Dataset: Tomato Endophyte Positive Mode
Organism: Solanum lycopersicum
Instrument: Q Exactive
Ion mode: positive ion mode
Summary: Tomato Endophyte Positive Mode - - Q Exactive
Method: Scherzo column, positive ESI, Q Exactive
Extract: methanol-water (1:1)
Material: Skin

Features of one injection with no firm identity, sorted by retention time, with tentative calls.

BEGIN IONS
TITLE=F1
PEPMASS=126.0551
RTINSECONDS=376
126.0551 100 C6H8NO2+ (precursor)
84.9599 60
108.0445 45 C6H6NO+ loss of H2O
120.9810 30
102.9704 25
109.0285 22 C6H5O2+ loss of NH3
81.0337 18 C5H5O+ loss of CH3NO
99.0442 17 C5H7O2+ loss of HCN
80.0498 17 C5H6N+ loss of CH2O2
98.0602 12 C5H8NO+ loss of CO
84.0446 10 C4H6NO+ loss of C2H2O
71.0495 10 C4H7O+ loss of C2HNO
70.0655 4 C4H8N+ loss of C2O2
84.0810 3
82.0654 2
85.0285 2
83.0493 2
END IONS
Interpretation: Ion C6H8NO2+, likely [M+H]+ of C6H7NO2; structure open.
Structure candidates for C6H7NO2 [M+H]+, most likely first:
- 4-Aminocatechol, Nc1ccc(O)c(O)c1, p=0.09
- aminohydroquinone, Nc1cc(O)ccc1O, p=0.05
- none of these, p=0.86

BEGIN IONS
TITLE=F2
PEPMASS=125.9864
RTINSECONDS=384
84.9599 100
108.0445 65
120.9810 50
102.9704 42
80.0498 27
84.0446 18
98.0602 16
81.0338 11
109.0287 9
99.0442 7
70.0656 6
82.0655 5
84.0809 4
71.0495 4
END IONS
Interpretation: Likely calcium adduct ion: CaC3H4NO2+.

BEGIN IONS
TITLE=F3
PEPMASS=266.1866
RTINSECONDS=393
266.1865 100 C14H24N3O2+ (precursor)
81.0450 39 C4H5N2+
107.0606 36 C6H7N2+
125.0712 35 C6H9N2O+
248.1763 26 C14H22N3O+ loss of H2O
124.0872 18 C6H10N3+
95.0604 11 C5H7N2+
142.0977 4 C6H12N3O+
178.0588 3
99.0555 2 C4H7N2O+
220.1344 2 C13H18NO2+ loss of CH6N2
120.0810 2 C8H10N+
187.9359 2
86.0967 1
146.0966 1
146.0326 1
248.1310 1
80.0498 1
164.0713 1
177.0539 1
END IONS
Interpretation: Best ion formula, uncertain: C14H24N3O2+. This scan alone may not settle the call.

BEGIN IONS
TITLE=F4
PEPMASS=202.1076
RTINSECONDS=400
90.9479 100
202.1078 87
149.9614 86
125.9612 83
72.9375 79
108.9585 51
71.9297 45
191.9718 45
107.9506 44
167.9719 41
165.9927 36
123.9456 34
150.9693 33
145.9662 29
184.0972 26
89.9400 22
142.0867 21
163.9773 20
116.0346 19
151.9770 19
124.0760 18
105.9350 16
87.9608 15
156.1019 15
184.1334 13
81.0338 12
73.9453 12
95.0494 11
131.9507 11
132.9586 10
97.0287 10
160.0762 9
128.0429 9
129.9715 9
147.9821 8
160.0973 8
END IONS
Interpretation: Best ion formula, uncertain: C9H16NO4+. Much of the strong signal is not assigned to this ion.

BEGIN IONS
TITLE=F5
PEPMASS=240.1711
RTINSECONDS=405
222.1607 100 C12H20N3O+ loss of H2O
81.0450 42 C4H5N2+
125.0712 40 C6H9N2O+
240.1716 31 C12H22N3O2+ (precursor)
124.0872 29 C6H10N3+
107.0606 24 C6H7N2+
142.0978 20 C6H12N3O+ loss of C6H10O
95.0606 13 C5H7N2+
135.0442 4
222.1157 4
99.0555 4
END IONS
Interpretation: Likely CCCCCC(=O)NC(CO)Cc1cnc[nH]1 (C12H21N3O2, [M+H]+).
Structure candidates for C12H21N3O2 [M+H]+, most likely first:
- CCCCCC(=O)NC(CO)Cc1cnc[nH]1, p=0.73
- none of these, p=0.27

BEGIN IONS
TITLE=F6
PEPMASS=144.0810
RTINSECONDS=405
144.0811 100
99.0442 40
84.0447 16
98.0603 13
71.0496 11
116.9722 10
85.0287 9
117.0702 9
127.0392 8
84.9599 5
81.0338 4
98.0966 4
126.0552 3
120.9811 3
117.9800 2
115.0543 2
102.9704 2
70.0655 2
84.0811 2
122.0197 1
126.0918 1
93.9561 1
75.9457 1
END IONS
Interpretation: Best ion formula, uncertain: C10H10N+.

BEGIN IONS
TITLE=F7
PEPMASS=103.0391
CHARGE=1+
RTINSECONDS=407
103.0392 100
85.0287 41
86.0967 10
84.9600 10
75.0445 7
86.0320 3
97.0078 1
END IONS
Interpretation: Losses from the precursor: H2O to 85.0287, CO to 75.0445. Fragments with one fitting formula: 85.0287 C4H5O2+, 75.0445 C3H7O2+.

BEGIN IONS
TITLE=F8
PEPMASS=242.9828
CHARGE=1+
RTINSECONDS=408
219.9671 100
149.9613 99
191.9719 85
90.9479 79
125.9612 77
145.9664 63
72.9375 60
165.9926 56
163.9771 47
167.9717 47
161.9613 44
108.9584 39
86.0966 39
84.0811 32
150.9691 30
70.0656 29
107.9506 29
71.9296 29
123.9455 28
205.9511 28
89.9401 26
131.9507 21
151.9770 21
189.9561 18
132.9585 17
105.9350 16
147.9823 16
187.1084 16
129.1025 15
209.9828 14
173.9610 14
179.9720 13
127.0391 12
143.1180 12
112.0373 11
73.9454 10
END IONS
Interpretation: Likely inorganic or metal-containing ion.

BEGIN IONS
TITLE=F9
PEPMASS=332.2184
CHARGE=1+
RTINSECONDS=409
86.0967 100 C5H12N+
72.0812 35 C4H10N+
185.1653 29 C10H21N2O+
199.1808 16 C11H23N2O+
213.1601 12 C11H21N2O2+
215.1397 5 C10H19N2O3+
227.1763 5 C12H23N2O2+
314.2078 4
233.1501 3
END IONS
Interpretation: Ion C15H30N3O5+, likely [M+H]+ of C15H29N3O5; structure open. Class: Polypeptides.
Structure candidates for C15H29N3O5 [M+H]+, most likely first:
- Ile-Ile-Ser, CCC(C)C(N)C(=O)NC(C(=O)NC(CO)C(=O)O)C(C)CC, p=0.09
- Ile-Leu-Ser, CCC(C)C(N)C(=O)NC(CC(C)C)C(=O)NC(CO)C(=O)O, p=0.08
- Leu-Ile-Ser, CCC(C)C(NC(=O)C(N)CC(C)C)C(=O)NC(CO)C(=O)O, p=0.07
- Leu-Leu-Ser, CC(C)CC(N)C(=O)NC(CC(C)C)C(=O)NC(CO)C(=O)O, p=0.05
- none of these, p=0.71

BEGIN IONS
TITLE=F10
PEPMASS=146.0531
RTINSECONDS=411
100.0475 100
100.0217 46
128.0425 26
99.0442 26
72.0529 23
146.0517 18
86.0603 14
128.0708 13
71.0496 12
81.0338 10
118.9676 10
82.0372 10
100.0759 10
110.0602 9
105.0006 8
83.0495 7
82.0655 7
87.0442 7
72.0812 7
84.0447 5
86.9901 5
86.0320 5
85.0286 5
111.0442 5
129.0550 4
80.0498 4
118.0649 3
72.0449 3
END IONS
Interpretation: The ion is C6H9O4+. What was isolated is the M+1 isotope of that ion.

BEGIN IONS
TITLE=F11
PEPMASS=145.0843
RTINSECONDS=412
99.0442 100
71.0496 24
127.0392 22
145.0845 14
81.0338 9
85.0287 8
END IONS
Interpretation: Fragments with one fitting formula: 99.0442 C5H7O2+, 85.0287 C4H5O2+, 71.0496 C4H7O+.

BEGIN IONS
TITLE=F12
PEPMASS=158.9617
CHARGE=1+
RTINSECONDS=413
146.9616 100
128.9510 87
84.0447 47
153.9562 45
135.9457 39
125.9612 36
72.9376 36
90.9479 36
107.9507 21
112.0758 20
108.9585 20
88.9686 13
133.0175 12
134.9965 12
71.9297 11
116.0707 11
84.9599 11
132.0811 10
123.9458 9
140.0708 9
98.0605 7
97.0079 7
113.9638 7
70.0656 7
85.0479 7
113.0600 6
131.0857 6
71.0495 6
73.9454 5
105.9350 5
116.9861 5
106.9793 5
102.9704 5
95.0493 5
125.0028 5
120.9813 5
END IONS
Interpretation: Likely inorganic or metal-containing ion.

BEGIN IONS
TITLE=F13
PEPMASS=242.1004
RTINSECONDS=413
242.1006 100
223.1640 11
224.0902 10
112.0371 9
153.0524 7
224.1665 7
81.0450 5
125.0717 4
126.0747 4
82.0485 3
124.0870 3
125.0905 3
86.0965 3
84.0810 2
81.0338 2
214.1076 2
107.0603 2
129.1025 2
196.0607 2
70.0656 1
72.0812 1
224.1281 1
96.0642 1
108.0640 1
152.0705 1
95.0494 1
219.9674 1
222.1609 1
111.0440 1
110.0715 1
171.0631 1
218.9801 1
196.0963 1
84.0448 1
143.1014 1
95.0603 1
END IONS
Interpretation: The ion is C9H17NNaO5+. This scan alone may not settle the call.

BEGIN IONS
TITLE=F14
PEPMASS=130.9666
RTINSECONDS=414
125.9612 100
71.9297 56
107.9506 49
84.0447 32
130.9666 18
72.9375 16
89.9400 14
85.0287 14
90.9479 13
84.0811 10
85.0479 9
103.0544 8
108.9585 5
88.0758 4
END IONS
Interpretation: Likely inorganic or metal-containing ion.

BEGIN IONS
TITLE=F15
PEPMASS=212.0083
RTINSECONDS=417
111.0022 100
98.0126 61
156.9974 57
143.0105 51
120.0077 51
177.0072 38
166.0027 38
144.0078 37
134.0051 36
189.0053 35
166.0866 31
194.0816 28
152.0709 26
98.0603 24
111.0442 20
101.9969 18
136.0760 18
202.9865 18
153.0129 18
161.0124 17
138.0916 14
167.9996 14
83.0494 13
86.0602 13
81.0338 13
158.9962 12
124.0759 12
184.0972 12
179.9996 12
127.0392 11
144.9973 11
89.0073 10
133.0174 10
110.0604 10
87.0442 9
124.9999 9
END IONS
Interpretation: Losses from the precursor: CH2O2 to 166.0027.
